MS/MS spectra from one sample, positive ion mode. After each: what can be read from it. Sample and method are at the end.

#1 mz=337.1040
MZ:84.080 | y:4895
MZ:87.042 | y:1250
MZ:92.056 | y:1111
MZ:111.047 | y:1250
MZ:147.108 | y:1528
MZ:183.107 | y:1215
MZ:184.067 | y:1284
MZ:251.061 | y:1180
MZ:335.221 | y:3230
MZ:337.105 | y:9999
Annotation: By mass alone: 84.080 C5H10N+. Commonly read as 84.080 (lysine or pipecolate immonium), though other structures fit. It comes off at 173 s.

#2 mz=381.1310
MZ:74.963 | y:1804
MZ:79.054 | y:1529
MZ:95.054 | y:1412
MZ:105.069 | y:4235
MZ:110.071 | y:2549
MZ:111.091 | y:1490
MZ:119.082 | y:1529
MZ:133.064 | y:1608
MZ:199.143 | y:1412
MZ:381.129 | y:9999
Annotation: By mass alone: 111.091 C6H11N2+, 105.069 C8H9+, 79.054 C6H7+. It comes off at 173 s.

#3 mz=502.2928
MZ:79.053 | y:8227 | assignment:C6H7+
MZ:81.070 | y:5571 | assignment:C6H9+
MZ:86.098 | y:4502
MZ:91.053 | y:6791 | assignment:C7H7+
MZ:93.069 | y:6825 | assignment:C7H9+
MZ:95.085 | y:4133 | assignment:C7H11+
MZ:117.071 | y:3357
MZ:119.086 | y:3911
MZ:361.273 | y:9999
MZ:363.291 | y:6308
Annotation: Tentative composition C23H46NNaO7P+. This ion alone may not settle the call. (p = 0.79). It comes off at 176 s.

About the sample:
Instrument: maXis
Sample: run type: blank
Data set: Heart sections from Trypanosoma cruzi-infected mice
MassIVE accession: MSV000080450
